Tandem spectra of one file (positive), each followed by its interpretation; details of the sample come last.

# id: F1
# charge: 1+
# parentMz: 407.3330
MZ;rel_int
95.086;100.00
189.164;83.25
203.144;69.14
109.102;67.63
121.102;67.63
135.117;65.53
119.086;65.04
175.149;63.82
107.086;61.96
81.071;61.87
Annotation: By mass alone: 119.086 C9H11+, 109.102 C8H13+, 107.086 C8H11+, 95.086 C7H11+, 81.071 C6H9+. Formula: undetermined. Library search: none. Eluted at 6.8 min.

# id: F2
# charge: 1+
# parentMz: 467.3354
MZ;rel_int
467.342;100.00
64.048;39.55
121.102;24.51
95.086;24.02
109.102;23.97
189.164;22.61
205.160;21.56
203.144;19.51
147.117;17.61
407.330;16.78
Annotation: By mass alone: 109.102 C8H13+, 95.086 C7H11+. Formula: undetermined. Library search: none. Eluted at 7.0 min.

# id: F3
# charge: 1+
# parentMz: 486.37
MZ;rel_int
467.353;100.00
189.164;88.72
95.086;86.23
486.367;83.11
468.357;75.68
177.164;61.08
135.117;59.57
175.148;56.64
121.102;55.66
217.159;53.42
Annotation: By mass alone: 95.086 C7H11+. Formula: undetermined. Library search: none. Eluted at 6.9 min.

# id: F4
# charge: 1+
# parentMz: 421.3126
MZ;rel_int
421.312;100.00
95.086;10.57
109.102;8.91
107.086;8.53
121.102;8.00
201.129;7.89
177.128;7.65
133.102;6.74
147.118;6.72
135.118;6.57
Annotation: By mass alone: 109.102 C8H13+, 107.086 C8H11+, 95.086 C7H11+. Formula: undetermined. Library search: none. Eluted at 7.0 min.

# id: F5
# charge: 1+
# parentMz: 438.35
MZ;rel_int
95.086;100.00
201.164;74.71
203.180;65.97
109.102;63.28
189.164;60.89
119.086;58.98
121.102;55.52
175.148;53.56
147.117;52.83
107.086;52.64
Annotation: By mass alone: 119.086 C9H11+, 109.102 C8H13+, 107.086 C8H11+, 95.086 C7H11+. Formula: undetermined. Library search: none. Eluted at 6.7 min.

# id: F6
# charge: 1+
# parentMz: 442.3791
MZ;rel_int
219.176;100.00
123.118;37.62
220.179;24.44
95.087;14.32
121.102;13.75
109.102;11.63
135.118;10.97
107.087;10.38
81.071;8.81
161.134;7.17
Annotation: By mass alone: 109.102 C8H13+. Formula: undetermined. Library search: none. Eluted at 7.0 min.

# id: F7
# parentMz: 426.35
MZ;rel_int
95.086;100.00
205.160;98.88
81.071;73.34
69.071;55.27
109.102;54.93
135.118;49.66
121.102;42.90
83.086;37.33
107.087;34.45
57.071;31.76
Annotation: By mass alone: 109.102 C8H13+, 95.086 C7H11+, 83.086 C6H11+, 81.071 C6H9+, 69.071 C5H9+. Formula: undetermined. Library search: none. Eluted at 7.0 min.

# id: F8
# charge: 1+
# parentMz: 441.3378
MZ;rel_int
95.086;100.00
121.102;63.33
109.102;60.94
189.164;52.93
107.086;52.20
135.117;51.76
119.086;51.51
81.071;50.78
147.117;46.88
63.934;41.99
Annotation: By mass alone: 119.086 C9H11+, 109.102 C8H13+, 107.086 C8H11+, 95.086 C7H11+, 81.071 C6H9+. Formula: undetermined. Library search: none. Eluted at 6.7 min.

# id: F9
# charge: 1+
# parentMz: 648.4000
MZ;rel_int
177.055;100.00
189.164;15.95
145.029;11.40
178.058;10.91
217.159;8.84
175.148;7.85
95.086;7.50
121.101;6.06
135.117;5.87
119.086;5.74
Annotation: Ion formula probably C40H55O7+. The selected precursor is its M+1 isotope peak. Estimated probability 0.73. Eluted at 6.7 min.

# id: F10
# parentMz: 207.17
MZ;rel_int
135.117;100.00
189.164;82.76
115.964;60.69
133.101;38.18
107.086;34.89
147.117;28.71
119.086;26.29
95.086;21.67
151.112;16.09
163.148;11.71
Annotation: Formula: undetermined. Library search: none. Eluted at 6.7 min.

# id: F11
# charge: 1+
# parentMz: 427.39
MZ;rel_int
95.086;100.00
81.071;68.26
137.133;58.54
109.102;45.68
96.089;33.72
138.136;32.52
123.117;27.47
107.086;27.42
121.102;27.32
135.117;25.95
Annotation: By mass alone: 137.133 C10H17+, 109.102 C8H13+, 107.086 C8H11+, 95.086 C7H11+, 81.071 C6H9+. Formula: undetermined. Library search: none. Eluted at 6.9 min.

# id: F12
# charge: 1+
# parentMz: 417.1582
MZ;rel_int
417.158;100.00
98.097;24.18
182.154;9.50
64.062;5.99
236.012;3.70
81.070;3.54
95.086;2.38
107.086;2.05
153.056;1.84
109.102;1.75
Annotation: By mass alone: 153.056 C8H9O3+, 109.102 C8H13+, 107.086 C8H11+, 98.097 C6H12N+, 95.086 C7H11+, 81.070 C6H9+. Formula: undetermined. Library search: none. Eluted at 6.8 min.

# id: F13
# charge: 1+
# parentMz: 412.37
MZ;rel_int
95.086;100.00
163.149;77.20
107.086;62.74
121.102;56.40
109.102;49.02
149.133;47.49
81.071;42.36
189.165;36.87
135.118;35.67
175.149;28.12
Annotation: By mass alone: 109.102 C8H13+, 107.086 C8H11+, 95.086 C7H11+, 81.071 C6H9+. Formula: undetermined. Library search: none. Eluted at 7.0 min.

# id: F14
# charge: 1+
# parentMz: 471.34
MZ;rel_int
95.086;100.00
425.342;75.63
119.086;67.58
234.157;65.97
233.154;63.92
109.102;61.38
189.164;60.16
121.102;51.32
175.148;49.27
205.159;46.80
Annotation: By mass alone: 119.086 C9H11+, 109.102 C8H13+, 95.086 C7H11+. Formula: undetermined. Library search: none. Eluted at 6.7 min.

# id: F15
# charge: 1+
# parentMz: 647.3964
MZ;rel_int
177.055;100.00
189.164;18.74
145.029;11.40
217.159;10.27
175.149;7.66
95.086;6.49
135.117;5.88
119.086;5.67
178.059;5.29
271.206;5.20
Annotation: By mass alone: 119.086 C9H11+, 95.086 C7H11+. Formula: undetermined. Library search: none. Eluted at 6.7 min.

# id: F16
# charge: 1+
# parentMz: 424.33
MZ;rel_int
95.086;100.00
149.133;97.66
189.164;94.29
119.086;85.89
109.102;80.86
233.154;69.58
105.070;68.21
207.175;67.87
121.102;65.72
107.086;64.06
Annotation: Ion formula probably C29H43O2+. The selected precursor is its M+1 isotope peak. Estimated probability 0.69. Eluted at 6.7 min.

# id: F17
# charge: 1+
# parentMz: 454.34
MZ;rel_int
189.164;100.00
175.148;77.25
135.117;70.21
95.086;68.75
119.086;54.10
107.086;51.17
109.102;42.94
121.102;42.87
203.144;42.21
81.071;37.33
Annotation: Ion formula C30H45O3+; adduct and structure open. The selected precursor is its M+1 isotope peak. Estimated probability 0.96. Eluted at 6.8 min.

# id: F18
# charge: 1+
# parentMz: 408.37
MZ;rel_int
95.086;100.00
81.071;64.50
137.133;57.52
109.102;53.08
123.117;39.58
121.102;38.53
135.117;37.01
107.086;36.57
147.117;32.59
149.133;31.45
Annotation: Ion formula probably C30H47+. The selected precursor is its M+1 isotope peak. Estimated probability 0.79. Eluted at 6.9 min.

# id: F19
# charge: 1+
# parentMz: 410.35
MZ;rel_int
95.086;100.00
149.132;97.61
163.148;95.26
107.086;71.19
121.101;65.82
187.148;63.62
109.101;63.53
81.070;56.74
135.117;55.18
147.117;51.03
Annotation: Ion formula C29H45O+; adduct and structure open. The selected precursor is its M+1 isotope peak. Estimated probability 0.97. Eluted at 6.7 min.

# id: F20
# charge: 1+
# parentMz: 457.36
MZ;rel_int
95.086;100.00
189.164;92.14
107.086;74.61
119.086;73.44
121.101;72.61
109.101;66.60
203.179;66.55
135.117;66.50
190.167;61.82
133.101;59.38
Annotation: By mass alone: 119.086 C9H11+, 109.101 C8H13+, 107.086 C8H11+, 95.086 C7H11+. Formula: undetermined. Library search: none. Eluted at 6.7 min.

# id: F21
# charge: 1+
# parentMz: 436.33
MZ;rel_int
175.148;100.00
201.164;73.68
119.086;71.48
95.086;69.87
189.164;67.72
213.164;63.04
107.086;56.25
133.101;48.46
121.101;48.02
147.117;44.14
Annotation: Ion formula probably C30H43O2+. The selected precursor is its M+1 isotope peak. Estimated probability 0.72. Eluted at 6.8 min.

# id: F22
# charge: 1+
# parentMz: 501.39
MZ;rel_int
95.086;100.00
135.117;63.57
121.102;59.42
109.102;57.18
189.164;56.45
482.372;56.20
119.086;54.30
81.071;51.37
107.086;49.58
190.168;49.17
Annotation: By mass alone: 119.086 C9H11+, 109.102 C8H13+, 107.086 C8H11+, 95.086 C7H11+, 81.071 C6H9+. Formula: undetermined. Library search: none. Eluted at 6.9 min.

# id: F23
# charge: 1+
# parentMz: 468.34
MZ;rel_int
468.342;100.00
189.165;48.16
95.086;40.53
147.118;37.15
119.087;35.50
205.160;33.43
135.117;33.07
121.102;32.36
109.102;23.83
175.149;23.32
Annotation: By mass alone: 119.087 C9H11+, 109.102 C8H13+, 95.086 C7H11+. Formula: undetermined. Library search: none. Eluted at 7.0 min.

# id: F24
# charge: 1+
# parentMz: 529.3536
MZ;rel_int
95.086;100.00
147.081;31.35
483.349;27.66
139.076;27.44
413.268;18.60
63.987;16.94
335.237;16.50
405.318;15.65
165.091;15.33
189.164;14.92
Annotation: By mass alone: 95.086 C7H11+. Formula: undetermined. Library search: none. Eluted at 6.8 min.

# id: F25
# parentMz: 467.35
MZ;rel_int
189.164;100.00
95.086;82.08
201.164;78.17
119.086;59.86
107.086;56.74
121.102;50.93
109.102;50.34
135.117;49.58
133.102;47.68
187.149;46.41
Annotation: By mass alone: 119.086 C9H11+, 109.102 C8H13+, 107.086 C8H11+, 95.086 C7H11+. Formula: undetermined. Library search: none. Eluted at 6.9 min.

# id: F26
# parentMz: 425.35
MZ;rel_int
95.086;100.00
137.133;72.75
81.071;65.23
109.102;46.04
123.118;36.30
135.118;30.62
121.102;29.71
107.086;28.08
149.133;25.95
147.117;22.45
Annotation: By mass alone: 137.133 C10H17+, 109.102 C8H13+, 107.086 C8H11+, 95.086 C7H11+, 81.071 C6H9+. Formula: undetermined. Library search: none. Eluted at 7.0 min.

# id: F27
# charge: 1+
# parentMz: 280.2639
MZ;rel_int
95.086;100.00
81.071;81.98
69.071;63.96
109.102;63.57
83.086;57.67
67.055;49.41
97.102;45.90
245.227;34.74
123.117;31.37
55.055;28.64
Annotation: By mass alone: 109.102 C8H13+, 97.102 C7H13+, 95.086 C7H11+, 83.086 C6H11+, 81.071 C6H9+, 69.071 C5H9+, 67.055 C5H7+, 55.055 C4H7+. Formula: undetermined. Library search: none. Eluted at 6.8 min.

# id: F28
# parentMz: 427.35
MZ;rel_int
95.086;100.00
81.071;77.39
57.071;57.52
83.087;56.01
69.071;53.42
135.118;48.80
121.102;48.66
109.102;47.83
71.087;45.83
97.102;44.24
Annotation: By mass alone: 109.102 C8H13+, 97.102 C7H13+, 95.086 C7H11+, 83.087 C6H11+. Formula: undetermined. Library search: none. Eluted at 7.0 min.

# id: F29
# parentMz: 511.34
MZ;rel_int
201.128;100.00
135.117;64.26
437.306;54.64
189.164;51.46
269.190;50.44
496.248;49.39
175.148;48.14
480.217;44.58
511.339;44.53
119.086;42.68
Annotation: By mass alone: 119.086 C9H11+. Formula: undetermined. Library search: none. Eluted at 6.8 min.

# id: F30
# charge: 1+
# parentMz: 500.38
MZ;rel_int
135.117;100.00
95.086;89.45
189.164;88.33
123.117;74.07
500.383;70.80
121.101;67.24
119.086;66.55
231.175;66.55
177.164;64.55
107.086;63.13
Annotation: Ion formula probably C32H51O4+. The selected precursor is its M+1 isotope peak. Estimated probability 0.57. Eluted at 6.8 min.

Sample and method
Sample origin: Euphorbiaceae
Instrument: Q-Exactive Plus
Preparation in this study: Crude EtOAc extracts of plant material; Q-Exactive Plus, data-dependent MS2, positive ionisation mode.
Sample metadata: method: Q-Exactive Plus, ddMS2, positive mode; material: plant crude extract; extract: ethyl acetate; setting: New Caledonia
Project: New Caledonian Euphorbiaceae part1
Keywords: euphorbiaceae, new-caledonia
